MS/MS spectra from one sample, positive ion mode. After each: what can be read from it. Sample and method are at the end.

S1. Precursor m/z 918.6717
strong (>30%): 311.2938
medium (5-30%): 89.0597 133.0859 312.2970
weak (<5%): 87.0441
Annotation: Likely CCCCCCCCCCCCCCCCCC(=O)OCCOCCOCCOCCOCCOCCOCCOCCOCCOCCOCCOCCOCCOCCO or a close isomer (C46H92O16, [M+NH4]+). Class: Fatty Acyls. Confidence 0.70. Retention time: 8.4 min.
Chance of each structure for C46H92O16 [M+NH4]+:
- 70% CCCCCCCCCCCCCCCCCC(=O)OCCOCCOCCOCCOCCOCCOCCOCCOCCOCCOCCOCCOCCOCCO
- 30% something else
Peak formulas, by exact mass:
- 87.0441 = C4H7O2+
- 89.0597 = C4H9O2+
- 311.2938 = C20H39O2+

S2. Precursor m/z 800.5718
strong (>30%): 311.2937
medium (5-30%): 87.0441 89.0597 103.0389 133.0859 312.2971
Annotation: Likely CCCCCCCCCCCCCCCCCC(=O)OCCOCCOCCOCCOCCOCCOCCOCCOCCOCCOCC(=O)O or a close isomer (C40H78O14, [M+NH4]+). Class: Carboxylic acids and derivatives. Confidence 0.74. Retention time: 8.4 min.
Chance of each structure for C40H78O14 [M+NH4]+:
- 74% CCCCCCCCCCCCCCCCCC(=O)OCCOCCOCCOCCOCCOCCOCCOCCOCCOCCOCC(=O)O
- 26% something else
Peak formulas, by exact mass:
- 87.0441 = C4H7O2+
- 89.0597 = C4H9O2+
- 103.0389 = C4H7O3+
- 311.2937 = C20H39O2+

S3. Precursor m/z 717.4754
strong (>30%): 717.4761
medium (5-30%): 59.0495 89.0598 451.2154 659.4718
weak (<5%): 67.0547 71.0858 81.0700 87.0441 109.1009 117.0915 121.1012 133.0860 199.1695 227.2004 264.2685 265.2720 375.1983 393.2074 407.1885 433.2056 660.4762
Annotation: Ion C36H70NaO12+, likely [M+Na]+ of C36H70O12; structure open. This scan alone may not settle the call. Confidence 0.80. Retention time: 8.4 min.
Chance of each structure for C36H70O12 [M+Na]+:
- 35% CCCCCCCCCCCCCCCCCC(=O)OCCOCCOCCOCCOCCOCCOCCOCCOCC(=O)O
- 65% something else
Peak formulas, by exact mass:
- 59.0495 = C3H7O+
- 67.0547 = C5H7+
- 71.0858 = C5H11+
- 81.0700 = C6H9+
- 87.0441 = C4H7O2+
- 89.0598 = C4H9O2+
- 109.1009 = C8H13+
- 117.0915 = C6H13O2+
- 121.1012 = C9H13+
- 199.1695 = C12H23O2+
- 227.2004 = C14H27O2+
- 375.1983 = C16H32NaO8+
- 407.1885 = C16H32NaO10+
- 433.2056 = C18H34NaO10+
- 717.4761 = precursor

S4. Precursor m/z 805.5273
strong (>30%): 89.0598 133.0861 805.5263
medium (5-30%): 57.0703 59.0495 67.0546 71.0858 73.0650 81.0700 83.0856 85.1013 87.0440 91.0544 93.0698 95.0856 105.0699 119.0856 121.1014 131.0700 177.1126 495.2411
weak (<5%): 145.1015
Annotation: Ion C40H78NaO14+, likely [M+Na]+ of C40H78O14; structure open. This scan alone may not settle the call. Confidence 0.86. Retention time: 8.5 min.
Chance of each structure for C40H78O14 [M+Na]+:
- 39% CCCCCCCCCCCCCCCCCC(=O)OCCOCCOCCOCCOCCOCCOCCOCCOCCOCCOCC(=O)O
- 61% something else
Peak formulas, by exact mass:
- 57.0703 = C4H9+
- 59.0495 = C3H7O+
- 67.0546 = C5H7+
- 71.0858 = C5H11+
- 73.0650 = C4H9O+
- 81.0700 = C6H9+
- 83.0856 = C6H11+
- 85.1013 = C6H13+
- 87.0440 = C4H7O2+
- 89.0598 = C4H9O2+
- 91.0544 = C7H7+
- 93.0698 = C7H9+
- 95.0856 = C7H11+
- 105.0699 = C8H9+
- 119.0856 = C9H11+
- 121.1014 = C9H13+
- 131.0700 = C6H11O3+
- 145.1015 = C11H13+
- 177.1126 = C8H17O4+
- 495.2411 = C20H40NaO12+
- 805.5263 = precursor

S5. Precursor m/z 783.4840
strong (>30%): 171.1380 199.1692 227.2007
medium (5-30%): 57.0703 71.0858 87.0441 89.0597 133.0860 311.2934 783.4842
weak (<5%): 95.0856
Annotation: Fragments with one fitting formula: 171.1380 C10H19O2+, 89.0597 C4H9O2+, 87.0441 C4H7O2+, 71.0858 C5H11+, 57.0703 C4H9+. Commonly read as 89.0597 (polyethylene glycol unit), though other structures fit. Retention time: 8.5 min.

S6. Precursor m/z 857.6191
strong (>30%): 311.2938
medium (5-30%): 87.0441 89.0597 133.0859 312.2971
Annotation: Ion formula probably C44H89O15+. Confidence 0.73. Retention time: 8.5 min.
Peak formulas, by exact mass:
- 87.0441 = C4H7O2+
- 89.0597 = C4H9O2+
- 311.2938 = C20H39O2+

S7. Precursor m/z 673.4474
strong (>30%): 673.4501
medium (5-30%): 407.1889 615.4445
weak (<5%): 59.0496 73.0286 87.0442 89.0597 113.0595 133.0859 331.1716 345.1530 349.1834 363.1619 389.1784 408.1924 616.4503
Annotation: Tentatively CCCCCCCCCCCCCCCCCC(=O)OCCOCCOCCOCCOCCOCCOCCOCC(=O)O or a related isomer (C34H66O11, [M+Na]+). Class: Carboxylic acids and derivatives. Confidence 0.63. Retention time: 8.5 min.
Chance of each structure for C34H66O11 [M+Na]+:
- 63% CCCCCCCCCCCCCCCCCC(=O)OCCOCCOCCOCCOCCOCCOCCOCC(=O)O
- 37% something else
Peak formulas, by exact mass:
- 59.0496 = C3H7O+
- 73.0286 = C3H5O2+
- 87.0442 = C4H7O2+
- 89.0597 = C4H9O2+
- 113.0595 = C6H9O2+
- 331.1716 = C14H28NaO7+
- 349.1834 = C14H30NaO8+
- 363.1619 = C14H28NaO9+
- 389.1784 = C16H30NaO9+
- 407.1889 = C16H32NaO10+
- 673.4501 = precursor

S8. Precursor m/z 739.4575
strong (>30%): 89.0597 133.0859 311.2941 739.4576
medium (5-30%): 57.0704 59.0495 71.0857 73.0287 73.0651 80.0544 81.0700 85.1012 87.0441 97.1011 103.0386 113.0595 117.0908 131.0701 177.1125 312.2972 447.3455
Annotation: Fragments with one fitting formula: 131.0701 C6H11O3+, 113.0595 C6H9O2+, 103.0386 C4H7O3+, 97.1011 C7H13+, 89.0597 C4H9O2+, 87.0441 C4H7O2+, 85.1012 C6H13+, 81.0700 C6H9+, 73.0651 C4H9O+, 73.0287 C3H5O2+, 71.0857 C5H11+, 59.0495 C3H7O+, 57.0704 C4H9+. Commonly read as 89.0597 (polyethylene glycol unit), though other structures fit. Retention time: 8.5 min.

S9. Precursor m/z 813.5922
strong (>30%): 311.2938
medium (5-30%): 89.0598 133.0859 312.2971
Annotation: Tentatively CCCCCCCCCCCCCCCCCC(=O)OCCOCCOCCOCCOCCOCCOCCOCCOCCOCCOCCOCCO or a related isomer (C42H84O14, [M+H]+). Class: Fatty Acyls. Confidence 0.67. Retention time: 8.5 min.
Chance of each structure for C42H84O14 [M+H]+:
- 67% CCCCCCCCCCCCCCCCCC(=O)OCCOCCOCCOCCOCCOCCOCCOCCOCCOCCOCCOCCO
- 33% something else
Peak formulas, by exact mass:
- 89.0598 = C4H9O2+
- 311.2938 = C20H39O2+

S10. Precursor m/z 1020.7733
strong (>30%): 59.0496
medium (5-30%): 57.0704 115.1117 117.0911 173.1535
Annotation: Fragments with one fitting formula: 173.1535 C10H21O2+, 117.0911 C6H13O2+, 115.1117 C7H15O+, 59.0496 C3H7O+, 57.0704 C4H9+. Retention time: 8.5 min.

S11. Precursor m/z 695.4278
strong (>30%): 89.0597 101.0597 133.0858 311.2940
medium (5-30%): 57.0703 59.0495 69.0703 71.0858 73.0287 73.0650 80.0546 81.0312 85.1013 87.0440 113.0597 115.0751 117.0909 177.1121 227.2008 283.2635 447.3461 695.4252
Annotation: Tentative formulas, best first: C38H64O9P+ 0.28. Fragments with one fitting formula: 117.0909 C6H13O2+, 113.0597 C6H9O2+, 101.0597 C5H9O2+, 89.0597 C4H9O2+, 87.0440 C4H7O2+, 85.1013 C6H13+, 73.0650 C4H9O+, 73.0287 C3H5O2+, 71.0858 C5H11+, 69.0703 C5H9+, 59.0495 C3H7O+, 57.0703 C4H9+. Commonly read as 89.0597 (polyethylene glycol unit), though other structures fit. Retention time: 8.5 min.

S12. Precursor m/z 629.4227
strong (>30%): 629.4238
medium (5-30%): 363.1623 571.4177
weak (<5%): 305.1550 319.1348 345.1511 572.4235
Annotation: Tentatively CCCCCCCCCCCCCCCCCC(=O)OCCOCCOCCOCCOCCOCCOCC(=O)O or a related isomer (C32H62O10, [M+Na]+). Class: Carboxylic acids and derivatives. Confidence 0.51. Retention time: 8.5 min.
Chance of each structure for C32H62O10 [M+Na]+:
- 51% CCCCCCCCCCCCCCCCCC(=O)OCCOCCOCCOCCOCCOCCOCC(=O)O
- 49% something else
Peak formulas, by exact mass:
- 345.1511 = C14H26NaO8+
- 363.1623 = C14H28NaO9+
- 629.4238 = precursor

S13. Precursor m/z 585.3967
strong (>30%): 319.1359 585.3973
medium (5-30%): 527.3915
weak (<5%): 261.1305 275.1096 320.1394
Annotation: Likely CCCCCCCCCCCCCCCCCC(=O)OCCOCCOCCOCCOCCOCC(=O)O or a close isomer (C30H58O9, [M+Na]+). Class: Carboxylic acids and derivatives. Confidence 0.71. Retention time: 8.5 min.
Chance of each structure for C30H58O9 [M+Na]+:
- 71% CCCCCCCCCCCCCCCCCC(=O)OCCOCCOCCOCCOCCOCC(=O)O
- 29% something else
Peak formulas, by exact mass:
- 261.1305 = C10H22NaO6+
- 275.1096 = C10H20NaO7+
- 319.1359 = C12H24NaO8+
- 527.3915 = C28H56NaO7+ loss of C2H2O2
- 585.3973 = precursor

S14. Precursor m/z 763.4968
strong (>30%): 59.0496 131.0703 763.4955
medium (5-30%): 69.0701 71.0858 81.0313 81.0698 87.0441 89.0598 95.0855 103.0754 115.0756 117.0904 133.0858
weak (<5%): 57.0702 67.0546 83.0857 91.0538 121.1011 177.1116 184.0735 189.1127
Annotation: Fragments with one fitting formula: 131.0703 C6H11O3+, 115.0756 C6H11O2+, 103.0754 C5H11O2+, 95.0855 C7H11+, 89.0598 C4H9O2+, 87.0441 C4H7O2+, 81.0698 C6H9+, 71.0858 C5H11+, 69.0701 C5H9+, 59.0496 C3H7O+. Commonly read as 89.0598 (polyethylene glycol unit), though other structures fit. Retention time: 8.5 min.

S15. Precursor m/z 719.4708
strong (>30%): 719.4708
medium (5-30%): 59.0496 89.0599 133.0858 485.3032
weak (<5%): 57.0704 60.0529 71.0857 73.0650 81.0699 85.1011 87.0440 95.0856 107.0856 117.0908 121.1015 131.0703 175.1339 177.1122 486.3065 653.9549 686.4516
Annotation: Fragments with one fitting formula: 121.1015 C9H13+, 117.0908 C6H13O2+, 107.0856 C8H11+, 95.0856 C7H11+, 89.0599 C4H9O2+, 87.0440 C4H7O2+, 85.1011 C6H13+, 81.0699 C6H9+, 71.0857 C5H11+, 59.0496 C3H7O+, 57.0704 C4H9+. Commonly read as 89.0599 (polyethylene glycol unit), though other structures fit. Retention time: 8.5 min.

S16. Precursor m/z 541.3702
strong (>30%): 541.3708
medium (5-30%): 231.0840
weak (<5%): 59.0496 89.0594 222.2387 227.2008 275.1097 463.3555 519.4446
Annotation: Likely CCCCCCCCCCCCCCCCCC(=O)OCCOCCOCCOCCOCC(=O)O or a close isomer (C28H54O8, [M+Na]+). This scan alone may not settle the call. Confidence 0.70. Retention time: 8.6 min.
Chance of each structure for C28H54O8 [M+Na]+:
- 70% CCCCCCCCCCCCCCCCCC(=O)OCCOCCOCCOCCOCC(=O)O
- 30% something else
Peak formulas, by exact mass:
- 59.0496 = C3H7O+
- 227.2008 = C14H27O2+
- 231.0840 = C8H16NaO6+
- 275.1097 = C10H20NaO7+
- 541.3708 = precursor

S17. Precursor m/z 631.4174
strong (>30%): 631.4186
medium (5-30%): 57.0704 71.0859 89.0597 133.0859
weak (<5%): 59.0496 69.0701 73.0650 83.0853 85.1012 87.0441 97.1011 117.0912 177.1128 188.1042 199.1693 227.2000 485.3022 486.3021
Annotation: Tentative formulas, best first: C35H60NaO8+ 0.16; C32H59N2O10+ 0.12. Fragments with one fitting formula: 117.0912 C6H13O2+, 97.1011 C7H13+, 89.0597 C4H9O2+, 87.0441 C4H7O2+, 85.1012 C6H13+, 73.0650 C4H9O+, 71.0859 C5H11+, 69.0701 C5H9+, 59.0496 C3H7O+, 57.0704 C4H9+. Commonly read as 89.0597 (polyethylene glycol unit), though other structures fit. Retention time: 8.6 min.

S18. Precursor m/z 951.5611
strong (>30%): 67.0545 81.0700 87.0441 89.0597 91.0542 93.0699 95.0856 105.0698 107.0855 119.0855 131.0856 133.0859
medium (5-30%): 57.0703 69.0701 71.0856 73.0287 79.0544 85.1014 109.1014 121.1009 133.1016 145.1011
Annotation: Fragments with one fitting formula: 145.1011 C11H13+, 131.0856 C10H11+, 121.1009 C9H13+, 119.0855 C9H11+, 109.1014 C8H13+, 107.0855 C8H11+, 105.0698 C8H9+, 95.0856 C7H11+, 93.0699 C7H9+, 91.0542 C7H7+, 89.0597 C4H9O2+, 87.0441 C4H7O2+, 85.1014 C6H13+, 81.0700 C6H9+, 79.0544 C6H7+, 73.0287 C3H5O2+, 71.0856 C5H11+, 69.0701 C5H9+, 67.0545 C5H7+, 57.0703 C4H9+. Commonly read as 91.0542 (benzyl or tropylium), 89.0597 (polyethylene glycol unit), though other structures fit. Retention time: 8.6 min.

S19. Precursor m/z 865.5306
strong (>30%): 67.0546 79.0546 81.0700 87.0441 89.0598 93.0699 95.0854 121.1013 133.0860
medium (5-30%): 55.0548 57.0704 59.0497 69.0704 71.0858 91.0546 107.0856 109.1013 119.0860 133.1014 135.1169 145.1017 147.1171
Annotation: Fragments with one fitting formula: 147.1171 C11H15+, 145.1017 C11H13+, 135.1169 C10H15+, 121.1013 C9H13+, 119.0860 C9H11+, 109.1013 C8H13+, 107.0856 C8H11+, 95.0854 C7H11+, 93.0699 C7H9+, 91.0546 C7H7+, 89.0598 C4H9O2+, 87.0441 C4H7O2+, 81.0700 C6H9+, 79.0546 C6H7+, 71.0858 C5H11+, 69.0704 C5H9+, 67.0546 C5H7+, 59.0497 C3H7O+, 57.0704 C4H9+, 55.0548 C4H7+. Commonly read as 91.0546 (benzyl or tropylium), 89.0598 (polyethylene glycol unit), though other structures fit. Retention time: 8.7 min.

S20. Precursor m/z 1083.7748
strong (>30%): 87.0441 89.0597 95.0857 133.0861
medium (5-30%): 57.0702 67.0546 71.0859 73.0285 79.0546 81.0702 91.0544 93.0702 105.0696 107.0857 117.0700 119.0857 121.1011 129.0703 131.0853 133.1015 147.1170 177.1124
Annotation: Fragments with one fitting formula: 147.1170 C11H15+, 131.0853 C10H11+, 129.0703 C10H9+, 121.1011 C9H13+, 119.0857 C9H11+, 117.0700 C9H9+, 107.0857 C8H11+, 105.0696 C8H9+, 95.0857 C7H11+, 93.0702 C7H9+, 91.0544 C7H7+, 89.0597 C4H9O2+, 87.0441 C4H7O2+, 81.0702 C6H9+, 79.0546 C6H7+, 73.0285 C3H5O2+, 71.0859 C5H11+, 67.0546 C5H7+, 57.0702 C4H9+. Commonly read as 89.0597 (polyethylene glycol unit), though other structures fit. Retention time: 8.7 min.

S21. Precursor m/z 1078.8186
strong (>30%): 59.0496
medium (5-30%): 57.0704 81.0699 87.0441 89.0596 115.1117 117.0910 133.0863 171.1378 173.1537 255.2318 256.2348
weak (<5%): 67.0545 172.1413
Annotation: Fragments with one fitting formula: 173.1537 C10H21O2+, 117.0910 C6H13O2+, 115.1117 C7H15O+, 89.0596 C4H9O2+, 87.0441 C4H7O2+, 81.0699 C6H9+, 59.0496 C3H7O+, 57.0704 C4H9+. Retention time: 8.7 min.

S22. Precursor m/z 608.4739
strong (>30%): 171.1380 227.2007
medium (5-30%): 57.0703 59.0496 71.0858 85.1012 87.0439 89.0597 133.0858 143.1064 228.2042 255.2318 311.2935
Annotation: Tentatively CCCCCCCCCCCC(=O)OCCOCCOCCOCCOCCOCCOC(=O)CCCCCCC or a related isomer (C32H62O9, [M+NH4]+). Confidence 0.54. Retention time: 8.7 min.
Chance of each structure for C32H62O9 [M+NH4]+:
- 54% CCCCCCCCCCCC(=O)OCCOCCOCCOCCOCCOCCOC(=O)CCCCCCC
- 10% CCCCCCCCCCCC(=O)OCCOCCOCCOCCOCCOCCOC(=O)C(CC)CCCC
- 36% something else
Peak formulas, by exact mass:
- 57.0703 = C4H9+
- 59.0496 = C3H7O+
- 71.0858 = C5H11+
- 85.1012 = C6H13+
- 87.0439 = C4H7O2+
- 143.1064 = C8H15O2+
- 171.1380 = C10H19O2+
- 227.2007 = C14H27O2+
- 255.2318 = C16H31O2+
- 311.2935 = C20H39O2+

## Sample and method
Source: Homo sapiens
Acquired on: Q Exactive
Study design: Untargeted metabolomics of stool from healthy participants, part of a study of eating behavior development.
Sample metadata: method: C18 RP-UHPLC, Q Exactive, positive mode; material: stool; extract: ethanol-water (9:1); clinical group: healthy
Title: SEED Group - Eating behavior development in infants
